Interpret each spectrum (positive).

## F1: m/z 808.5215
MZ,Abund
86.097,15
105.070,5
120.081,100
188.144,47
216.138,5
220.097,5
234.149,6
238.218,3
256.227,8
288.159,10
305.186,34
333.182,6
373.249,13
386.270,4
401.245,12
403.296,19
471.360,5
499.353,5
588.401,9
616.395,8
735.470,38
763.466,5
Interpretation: Fragments with one fitting formula: 120.081 C8H10N+, 105.070 C8H9+, 86.097 C5H12N+. No formula scored well. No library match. Retention time: 7.5 min.

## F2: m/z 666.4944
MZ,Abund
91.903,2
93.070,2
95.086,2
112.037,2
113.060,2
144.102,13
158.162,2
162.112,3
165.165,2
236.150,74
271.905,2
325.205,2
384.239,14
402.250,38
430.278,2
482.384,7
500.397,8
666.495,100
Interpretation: Formula candidates: C38H68NO8+ (81% of fragment height). Top candidate: [M+H]+ of C38H67NO8. Assuming C38H68NO8+: assigned ions: 500.397 C28H54NO6+, 482.384 C28H52NO5+, 402.250 C20H36NO7+, 384.239 C20H34NO6+, 236.150 C10H22NO5+, 144.102 C7H14NO2+. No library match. Retention time: 7.4 min.

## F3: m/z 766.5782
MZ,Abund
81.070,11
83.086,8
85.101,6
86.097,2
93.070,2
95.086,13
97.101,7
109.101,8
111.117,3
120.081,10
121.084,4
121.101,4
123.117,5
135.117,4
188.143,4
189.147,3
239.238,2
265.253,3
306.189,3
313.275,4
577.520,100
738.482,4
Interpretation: Fragments with one fitting formula: 120.081 C8H10N+, 109.101 C8H13+, 97.101 C7H13+, 95.086 C7H11+, 85.101 C6H13+, 83.086 C6H11+, 81.070 C6H9+. No formula scored well. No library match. Retention time: 7.5 min.

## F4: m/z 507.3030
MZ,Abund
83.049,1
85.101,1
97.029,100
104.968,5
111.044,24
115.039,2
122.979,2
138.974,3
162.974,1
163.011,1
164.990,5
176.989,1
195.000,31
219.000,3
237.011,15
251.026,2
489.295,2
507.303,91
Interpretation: Fragments with one fitting formula: 111.044 C6H7O2+, 97.029 C5H5O2+. No formula scored well. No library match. Retention time: 7.4 min.

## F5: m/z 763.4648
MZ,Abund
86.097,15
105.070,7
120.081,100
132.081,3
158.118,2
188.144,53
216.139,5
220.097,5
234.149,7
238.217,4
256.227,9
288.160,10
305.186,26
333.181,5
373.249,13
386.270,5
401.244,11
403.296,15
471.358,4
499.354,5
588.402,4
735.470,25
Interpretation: C43H63N4O8+; most likely C43H62N4O8 as [M+H]+. No structure assigned. Class: Peptidomimetics. Confidence 0.83. Retention time: 7.5 min.
Fragment ions: 86.097 = C5H12N+ | 105.070 = C8H9+ | 120.081 = C8H10N+ | 188.144 = C13H18N+ | 216.139 = C14H18NO+ | 220.097 = C12H14NO3+ | 234.149 = C14H20NO2+ | 256.227 = C15H30NO2+ | 288.160 = C17H22NO3+ | 305.186 = C17H25N2O3+ | 333.181 = C18H25N2O4+ | 373.249 = C22H33N2O3+ | 386.270 = C24H36NO3+ | 401.244 = C23H33N2O4+ | 403.296 = C24H39N2O3+ | 471.358 = C29H47N2O3+ | 499.354 = C30H47N2O4+ | 588.402 = C33H54N3O6+ | 735.470 = C42H63N4O7+

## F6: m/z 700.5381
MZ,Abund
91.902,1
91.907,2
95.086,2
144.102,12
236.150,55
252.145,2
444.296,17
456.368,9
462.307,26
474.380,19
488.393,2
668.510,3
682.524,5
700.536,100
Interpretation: Formula candidates: C39H74NO9+ (90% of fragment height). Top candidate: [M+H]+ of C39H73NO9. Assuming C39H74NO9+: peaks explained: 682.524 C39H72NO8+, 668.510 C38H70NO8+, 474.380 C26H52NO6+, 462.307 C23H44NO8+, 456.368 C26H50NO5+, 444.296 C23H42NO7+, 252.145 C10H22NO6+, 236.150 C10H22NO5+, 144.102 C7H14NO2+. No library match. Retention time: 7.6 min.

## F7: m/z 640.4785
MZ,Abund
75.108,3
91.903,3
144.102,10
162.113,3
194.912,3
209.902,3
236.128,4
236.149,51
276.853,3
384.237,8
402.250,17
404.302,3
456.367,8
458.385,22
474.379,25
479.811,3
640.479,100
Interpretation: Best ion formula, uncertain: C36H66NO8+. Confidence 0.62. Retention time: 7.4 min.
Fragment ions: 144.102 = C7H14NO2+ | 162.113 = C7H16NO3+ | 236.128 = C13H18NO3+ | 236.149 = C10H22NO5+ | 384.237 = C20H34NO6+ | 402.250 = C20H36NO7+ | 404.302 = C21H42NO6+ | 456.367 = C26H50NO5+ | 458.385 = C26H52NO5+ | 474.379 = C26H52NO6+ | 640.479 = precursor

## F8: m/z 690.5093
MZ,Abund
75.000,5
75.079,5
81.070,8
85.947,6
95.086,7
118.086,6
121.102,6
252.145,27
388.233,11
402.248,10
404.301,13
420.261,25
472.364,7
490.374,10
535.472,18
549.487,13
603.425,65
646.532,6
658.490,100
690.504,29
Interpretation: Fragments with one fitting formula: 121.102 C9H13+, 118.086 C5H12NO2+, 95.086 C7H11+, 81.070 C6H9+. No formula scored well. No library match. Retention time: 7.4 min.

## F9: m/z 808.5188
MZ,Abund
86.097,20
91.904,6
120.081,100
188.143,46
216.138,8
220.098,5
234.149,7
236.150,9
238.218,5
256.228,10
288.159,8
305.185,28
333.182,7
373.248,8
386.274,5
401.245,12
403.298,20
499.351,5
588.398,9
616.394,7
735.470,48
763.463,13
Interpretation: Losses from the precursor: C2H7N to 763.463. Fragments with one fitting formula: 120.081 C8H10N+, 86.097 C5H12N+. No formula scored well. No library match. Retention time: 7.6 min.

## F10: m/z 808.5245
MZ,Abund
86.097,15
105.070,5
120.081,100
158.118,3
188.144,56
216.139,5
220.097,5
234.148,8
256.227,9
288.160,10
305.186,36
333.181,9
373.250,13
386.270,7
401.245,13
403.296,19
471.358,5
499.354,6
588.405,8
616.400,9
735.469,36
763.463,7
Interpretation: Fragments with one fitting formula: 120.081 C8H10N+, 105.070 C8H9+, 86.097 C5H12N+. No formula scored well. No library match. Retention time: 7.5 min.

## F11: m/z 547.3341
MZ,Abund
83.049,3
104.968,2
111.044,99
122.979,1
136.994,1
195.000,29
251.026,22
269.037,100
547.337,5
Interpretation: Fragments with one fitting formula: 111.044 C6H7O2+. Formula candidates: C35H48O3P+ (90% of fragment height). Top candidate: [M+H]+ of C35H47O3P. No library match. Retention time: 7.5 min.

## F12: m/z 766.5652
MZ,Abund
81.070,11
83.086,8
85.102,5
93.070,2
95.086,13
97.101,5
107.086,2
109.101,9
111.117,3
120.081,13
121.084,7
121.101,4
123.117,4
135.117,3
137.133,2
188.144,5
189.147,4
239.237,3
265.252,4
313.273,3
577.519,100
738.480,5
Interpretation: Fragments with one fitting formula: 120.081 C8H10N+, 109.101 C8H13+, 97.101 C7H13+, 95.086 C7H11+, 83.086 C6H11+, 81.070 C6H9+. No formula scored well. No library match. Retention time: 7.5 min.

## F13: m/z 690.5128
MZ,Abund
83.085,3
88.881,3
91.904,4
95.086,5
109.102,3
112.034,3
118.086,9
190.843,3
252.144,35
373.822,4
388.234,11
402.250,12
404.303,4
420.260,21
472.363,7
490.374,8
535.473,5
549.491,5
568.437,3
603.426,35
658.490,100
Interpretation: Fragments with one fitting formula: 118.086 C5H12NO2+, 95.086 C7H11+. Formula candidates: C37H72NO10+ (73% of fragment height). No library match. Retention time: 7.4 min.

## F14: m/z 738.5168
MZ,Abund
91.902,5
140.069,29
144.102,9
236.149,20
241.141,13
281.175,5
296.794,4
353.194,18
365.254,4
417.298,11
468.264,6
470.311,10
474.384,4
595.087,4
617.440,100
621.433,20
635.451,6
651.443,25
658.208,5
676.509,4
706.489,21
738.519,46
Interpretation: Losses from the precursor: CH4O to 706.489. Fragments with one fitting formula: 144.102 C7H14NO2+. No formula scored well. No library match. Retention time: 7.5 min.

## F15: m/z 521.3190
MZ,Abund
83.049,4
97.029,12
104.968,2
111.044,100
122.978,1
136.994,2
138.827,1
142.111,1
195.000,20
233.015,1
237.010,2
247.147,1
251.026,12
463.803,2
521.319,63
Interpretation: Fragments with one fitting formula: 111.044 C6H7O2+, 97.029 C5H5O2+. No formula scored well. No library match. Retention time: 7.5 min.

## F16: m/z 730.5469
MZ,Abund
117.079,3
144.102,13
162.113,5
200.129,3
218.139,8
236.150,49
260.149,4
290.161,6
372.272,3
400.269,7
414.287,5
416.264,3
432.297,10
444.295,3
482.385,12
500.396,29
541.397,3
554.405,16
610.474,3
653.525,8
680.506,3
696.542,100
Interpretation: Formula candidates: C40H76NO10+ (94% of fragment height). Top candidate: [M+H]+ of C40H75NO10. Assuming C40H76NO10+: assigned ions: 554.405 C31H56NO7+, 500.396 C28H54NO6+, 482.385 C28H52NO5+, 432.297 C22H42NO7+, 414.287 C22H40NO6+, 400.269 C21H38NO6+, 290.161 C13H24NO6+, 236.150 C10H22NO5+, 218.139 C10H20NO4+, 162.113 C7H16NO3+, 144.102 C7H14NO2+. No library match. Retention time: 7.5 min.

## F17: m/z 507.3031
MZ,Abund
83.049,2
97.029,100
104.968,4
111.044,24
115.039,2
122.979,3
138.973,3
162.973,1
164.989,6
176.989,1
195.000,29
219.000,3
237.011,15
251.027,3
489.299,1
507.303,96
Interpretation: Fragments with one fitting formula: 111.044 C6H7O2+, 97.029 C5H5O2+. No formula scored well. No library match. Retention time: 7.3 min.

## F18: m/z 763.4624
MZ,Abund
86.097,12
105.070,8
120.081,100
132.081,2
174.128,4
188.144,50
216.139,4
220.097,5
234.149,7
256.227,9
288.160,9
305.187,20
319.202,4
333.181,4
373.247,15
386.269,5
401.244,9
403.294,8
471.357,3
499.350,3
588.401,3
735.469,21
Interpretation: C43H63N4O8+; most likely C43H62N4O8 as [M+H]+. No structure assigned. Class: Peptidomimetics. Confidence 0.83. Retention time: 7.5 min.
Fragment ions: 86.097 = C5H12N+ | 105.070 = C8H9+ | 120.081 = C8H10N+ | 174.128 = C12H16N+ | 188.144 = C13H18N+ | 216.139 = C14H18NO+ | 220.097 = C12H14NO3+ | 234.149 = C14H20NO2+ | 256.227 = C15H30NO2+ | 288.160 = C17H22NO3+ | 305.187 = C17H25N2O3+ | 386.269 = C24H36NO3+ | 401.244 = C23H33N2O4+ | 735.469 = C42H63N4O7+

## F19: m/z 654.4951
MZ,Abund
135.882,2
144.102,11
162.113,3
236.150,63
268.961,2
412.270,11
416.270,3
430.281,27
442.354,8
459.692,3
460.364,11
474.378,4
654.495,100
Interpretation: Formula candidates: C37H68NO8+ (82% of fragment height). Assuming C37H68NO8+: fragments: 474.378 C26H52NO6+, 460.364 C25H50NO6+, 442.354 C25H48NO5+, 430.281 C22H40NO7+, 412.270 C22H38NO6+, 236.150 C10H22NO5+, 162.113 C7H16NO3+, 144.102 C7H14NO2+. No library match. Retention time: 7.4 min.

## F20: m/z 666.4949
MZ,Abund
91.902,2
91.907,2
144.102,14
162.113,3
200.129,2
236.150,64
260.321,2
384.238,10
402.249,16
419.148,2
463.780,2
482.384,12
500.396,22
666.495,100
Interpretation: Formula candidates: C38H68NO8+ (82% of fragment height). Top candidate: [M+H]+ of C38H67NO8. Assuming C38H68NO8+: fragments: 500.396 C28H54NO6+, 482.384 C28H52NO5+, 402.249 C20H36NO7+, 384.238 C20H34NO6+, 236.150 C10H22NO5+, 162.113 C7H16NO3+, 144.102 C7H14NO2+. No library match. Retention time: 7.5 min.

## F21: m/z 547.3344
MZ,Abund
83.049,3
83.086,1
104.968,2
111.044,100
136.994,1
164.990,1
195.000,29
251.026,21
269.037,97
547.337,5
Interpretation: Fragments with one fitting formula: 111.044 C6H7O2+. Formula candidates: C35H48O3P+ (93% of fragment height). Top candidate: [M+H]+ of C35H47O3P. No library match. Retention time: 7.4 min.

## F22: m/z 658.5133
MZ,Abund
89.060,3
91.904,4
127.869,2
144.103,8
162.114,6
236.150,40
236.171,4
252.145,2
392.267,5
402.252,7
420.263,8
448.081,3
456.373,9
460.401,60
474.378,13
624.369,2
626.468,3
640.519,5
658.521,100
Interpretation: Fragments with one fitting formula: 144.103 C7H14NO2+, 89.060 C4H9O2+. No formula scored well. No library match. Retention time: 7.4 min.

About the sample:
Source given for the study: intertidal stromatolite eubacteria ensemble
Mass spectrometer: Q Exactive
Preparation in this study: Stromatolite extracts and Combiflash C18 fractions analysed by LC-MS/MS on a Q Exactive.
This injection: setting: intertidal pool
Project: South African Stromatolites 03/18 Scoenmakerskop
